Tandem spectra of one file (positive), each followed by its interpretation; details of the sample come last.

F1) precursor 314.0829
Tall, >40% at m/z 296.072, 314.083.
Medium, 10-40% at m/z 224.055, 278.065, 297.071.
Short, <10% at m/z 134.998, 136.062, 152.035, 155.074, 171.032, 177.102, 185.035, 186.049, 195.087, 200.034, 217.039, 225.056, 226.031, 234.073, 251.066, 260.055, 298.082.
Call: Tentatively N-Fructosyl pyroglutamate, O=C(O)C1CCC(=O)N1CC1(O)OC(CO)C(O)C1O or a related isomer (C11H17NO8, [M+Na]+). It comes off at 21 s.
Chance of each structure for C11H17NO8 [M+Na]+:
- N-Fructosyl pyroglutamate, O=C(O)C1CCC(=O)N1CC1(O)OC(CO)C(O)C1O: 0.17
- O=C(O)C1CCC(=O)N1CC1(O)OCC(O)C(O)C1O: 0.09
- none of these: 0.74

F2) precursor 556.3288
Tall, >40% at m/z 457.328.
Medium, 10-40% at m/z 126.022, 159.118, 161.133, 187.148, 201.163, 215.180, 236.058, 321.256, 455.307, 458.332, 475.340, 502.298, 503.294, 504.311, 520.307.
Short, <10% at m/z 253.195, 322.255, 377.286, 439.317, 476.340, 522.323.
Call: Best ion formula, uncertain: C29H50NO7S+. A better scan would help confirm this. It comes off at 298 s.

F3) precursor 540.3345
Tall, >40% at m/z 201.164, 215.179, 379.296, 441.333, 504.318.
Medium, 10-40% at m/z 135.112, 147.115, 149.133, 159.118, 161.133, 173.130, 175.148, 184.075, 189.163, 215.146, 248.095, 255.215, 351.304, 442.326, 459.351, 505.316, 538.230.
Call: Best ion formula, uncertain: C29H50NO6S+. Class: Steroids and steroid derivatives. A better scan would help confirm this. It comes off at 315 s.

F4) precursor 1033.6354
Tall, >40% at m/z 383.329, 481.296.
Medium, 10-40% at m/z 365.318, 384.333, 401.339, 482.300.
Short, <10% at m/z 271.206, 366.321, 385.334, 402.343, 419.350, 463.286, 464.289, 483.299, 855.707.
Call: Best ion formula, uncertain: C54H97O14S2+. It comes off at 321 s.

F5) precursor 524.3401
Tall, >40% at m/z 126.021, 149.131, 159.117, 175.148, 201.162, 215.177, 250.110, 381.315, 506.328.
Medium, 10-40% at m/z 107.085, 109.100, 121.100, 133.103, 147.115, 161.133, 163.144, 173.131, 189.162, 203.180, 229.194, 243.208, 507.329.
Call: Tentatively 3alpha,7alpha-dihydroxy-5beta-cholestan-26-oyl taurine, CC(CCCC(C)C1CCC2C3C(O)CC4CC(O)CCC4(C)C3CCC12C)C(=O)NCCS(=O)(=O)O or a related isomer (C29H51NO6S, [M+H-H2O]+). It comes off at 321 s.
Chance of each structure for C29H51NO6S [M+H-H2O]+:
- 3alpha,7alpha-dihydroxy-5beta-cholestan-26-oyl taurine, CC(CCCC(C)C1CCC2C3C(O)CC4CC(O)CCC4(C)C3CCC12C)C(=O)NCCS(=O)(=O)O: 0.41
- none of these: 0.59

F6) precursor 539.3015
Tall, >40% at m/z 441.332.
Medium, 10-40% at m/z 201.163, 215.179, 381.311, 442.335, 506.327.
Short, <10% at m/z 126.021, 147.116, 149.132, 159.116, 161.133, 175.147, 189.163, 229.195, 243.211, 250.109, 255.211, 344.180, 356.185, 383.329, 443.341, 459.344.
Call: C27H48NaO7S+; most likely C27H48O7S as [M+Na]+. No structure assigned. It comes off at 322 s.

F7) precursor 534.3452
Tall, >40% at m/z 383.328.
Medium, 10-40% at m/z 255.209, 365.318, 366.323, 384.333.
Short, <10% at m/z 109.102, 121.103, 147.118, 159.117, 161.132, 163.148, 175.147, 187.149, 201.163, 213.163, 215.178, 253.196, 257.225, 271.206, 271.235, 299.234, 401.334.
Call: Best ion formula, uncertain: C27H52NO7S+. It comes off at 324 s.

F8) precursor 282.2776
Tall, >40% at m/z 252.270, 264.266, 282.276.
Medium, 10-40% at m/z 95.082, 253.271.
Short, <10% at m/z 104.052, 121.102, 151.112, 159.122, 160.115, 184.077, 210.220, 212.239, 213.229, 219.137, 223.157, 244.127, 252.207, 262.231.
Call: Best ion formula, uncertain: C18H36NO+. It comes off at 330 s.

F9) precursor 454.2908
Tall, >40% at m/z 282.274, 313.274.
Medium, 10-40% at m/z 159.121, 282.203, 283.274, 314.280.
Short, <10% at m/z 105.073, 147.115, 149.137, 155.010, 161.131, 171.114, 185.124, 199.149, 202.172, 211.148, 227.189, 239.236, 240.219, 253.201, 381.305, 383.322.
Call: Best ion formula, uncertain: C21H45NO7P+. Class: Glycerophospholipids. It comes off at 354 s.

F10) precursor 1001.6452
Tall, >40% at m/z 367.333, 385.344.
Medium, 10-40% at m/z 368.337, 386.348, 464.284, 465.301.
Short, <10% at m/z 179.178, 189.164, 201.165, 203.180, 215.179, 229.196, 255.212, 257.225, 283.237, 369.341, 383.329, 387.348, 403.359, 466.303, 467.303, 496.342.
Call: Best ion formula, uncertain: C54H97O12S2+. Class: Steroids and steroid derivatives. It comes off at 358 s.

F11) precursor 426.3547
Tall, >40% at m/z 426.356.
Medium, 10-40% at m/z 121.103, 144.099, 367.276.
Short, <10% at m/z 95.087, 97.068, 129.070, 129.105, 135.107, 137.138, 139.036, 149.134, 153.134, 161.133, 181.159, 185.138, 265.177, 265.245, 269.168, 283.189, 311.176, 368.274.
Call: Ion formula C25H48NO4+; adduct and structure open. A better scan would help confirm this. It comes off at 371 s.

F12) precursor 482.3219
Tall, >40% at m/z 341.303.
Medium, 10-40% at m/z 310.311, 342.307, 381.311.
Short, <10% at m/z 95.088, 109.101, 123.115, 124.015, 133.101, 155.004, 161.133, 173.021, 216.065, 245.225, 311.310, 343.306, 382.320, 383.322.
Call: A weak lead: LPE 18:0, C23H48NO7P, [M+H]+. Another ion of the same compound would help confirm this. It comes off at 383 s.

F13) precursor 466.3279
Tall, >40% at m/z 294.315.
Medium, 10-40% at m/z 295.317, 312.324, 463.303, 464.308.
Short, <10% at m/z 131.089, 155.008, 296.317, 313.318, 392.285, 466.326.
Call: Best ion formula, uncertain: C23H49NO6P+. A better scan would help confirm this. It comes off at 397 s.

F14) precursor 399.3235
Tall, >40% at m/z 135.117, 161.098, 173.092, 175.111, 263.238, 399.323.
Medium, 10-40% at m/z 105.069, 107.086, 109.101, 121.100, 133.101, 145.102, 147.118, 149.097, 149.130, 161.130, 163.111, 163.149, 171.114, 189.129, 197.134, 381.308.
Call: Ion formula C27H43O2+; adduct and structure open. A better scan would help confirm this. It comes off at 443 s.
Chance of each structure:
- CC(CCCC(C)(C)O)C1CCC2C3CC=C4CC(=O)C=CC4(C)C3CCC12C as [M+H]+: 0.23
- CC(C)C(O)CCC(C)C1CCC2C3C=CC4=CC(=O)CCC4(C)C3CCC12C as [M+H]+: 0.09
- 9,10-seco-5,7,10(19),22-cholestatetraene-1,3-diol, C=C1C(=CC=C2CCCC3(C)C2CCC3C(C)C=CCC(C)C)CC(O)CC1O as [M+H]+: 0.05
- C=C(C)CCCC(C)C1CCC2C3C(O)CC4=CC(=O)CCC4(C)C3CCC12C as [M+H]+: 0.03
- 7alpha,24-dihydroxycholest-4-en-3-one, CC(C)C(O)CCC(C)C1CCC2C3C(O)CC4=CC(=O)CCC4(C)C3CCC12C as [M+H-H2O]+: 0.03
- none of these: 0.57

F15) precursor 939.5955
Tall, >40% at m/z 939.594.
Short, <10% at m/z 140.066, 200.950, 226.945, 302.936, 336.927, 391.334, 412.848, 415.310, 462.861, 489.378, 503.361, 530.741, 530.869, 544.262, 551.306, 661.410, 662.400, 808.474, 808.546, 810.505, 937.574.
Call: Best ion formula, uncertain: C49H89NaO13P+. A better scan would help confirm this. It comes off at 520 s.

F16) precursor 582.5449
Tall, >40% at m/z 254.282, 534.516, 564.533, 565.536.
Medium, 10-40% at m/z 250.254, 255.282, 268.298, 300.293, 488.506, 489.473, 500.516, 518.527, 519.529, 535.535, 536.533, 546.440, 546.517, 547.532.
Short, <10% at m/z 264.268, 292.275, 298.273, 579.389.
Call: Best ion formula, uncertain: C36H72NO4+. It comes off at 523 s.

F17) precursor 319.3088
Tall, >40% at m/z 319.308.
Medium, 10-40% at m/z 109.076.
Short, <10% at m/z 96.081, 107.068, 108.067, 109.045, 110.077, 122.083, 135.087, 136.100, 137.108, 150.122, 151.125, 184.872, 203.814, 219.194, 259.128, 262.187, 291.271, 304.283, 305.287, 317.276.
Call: Best ion formula, uncertain: C21H39N2+. A better scan would help confirm this. It comes off at 527 s.

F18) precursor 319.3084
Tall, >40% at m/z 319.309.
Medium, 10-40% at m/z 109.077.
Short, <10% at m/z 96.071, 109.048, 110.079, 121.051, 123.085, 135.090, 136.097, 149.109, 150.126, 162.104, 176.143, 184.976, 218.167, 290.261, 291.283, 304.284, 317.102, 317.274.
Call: Best ion formula, uncertain: C21H39N2+. A better scan would help confirm this. It comes off at 529 s.

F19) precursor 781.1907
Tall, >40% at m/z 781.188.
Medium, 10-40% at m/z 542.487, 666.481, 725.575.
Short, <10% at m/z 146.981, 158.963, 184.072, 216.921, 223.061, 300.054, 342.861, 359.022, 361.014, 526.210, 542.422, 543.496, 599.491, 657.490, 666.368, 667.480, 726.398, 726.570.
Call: Likely siloxane background ion. A better scan would help confirm this. It comes off at 540 s.

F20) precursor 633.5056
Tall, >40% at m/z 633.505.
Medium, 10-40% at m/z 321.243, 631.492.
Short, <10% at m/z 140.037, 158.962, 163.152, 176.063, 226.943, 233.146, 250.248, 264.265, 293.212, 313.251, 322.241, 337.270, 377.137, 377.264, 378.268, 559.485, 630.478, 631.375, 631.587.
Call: Best ion formula, uncertain: C37H70NaO6+. A better scan would help confirm this. It comes off at 555 s.

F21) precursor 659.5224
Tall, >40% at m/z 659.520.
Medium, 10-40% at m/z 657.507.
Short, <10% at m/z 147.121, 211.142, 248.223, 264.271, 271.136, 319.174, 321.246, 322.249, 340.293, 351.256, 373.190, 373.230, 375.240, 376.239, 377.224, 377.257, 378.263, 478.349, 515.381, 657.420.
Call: Best ion formula, uncertain: C39H72NaO6+. A better scan would help confirm this. It comes off at 556 s.

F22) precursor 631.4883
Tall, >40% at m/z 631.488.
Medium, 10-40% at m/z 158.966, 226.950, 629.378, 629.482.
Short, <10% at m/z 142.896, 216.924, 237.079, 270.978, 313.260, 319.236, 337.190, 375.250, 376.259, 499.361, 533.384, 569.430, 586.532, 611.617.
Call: Ion formula C37H68NaO6+; adduct and structure open. A better scan would help confirm this. It comes off at 559 s.

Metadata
Source given for the study: animalia
Mass spectrometer: maXis
Preparation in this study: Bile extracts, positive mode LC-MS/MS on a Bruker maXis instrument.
Material: bile
Method: positive mode LC-MS/MS, maXis
Study: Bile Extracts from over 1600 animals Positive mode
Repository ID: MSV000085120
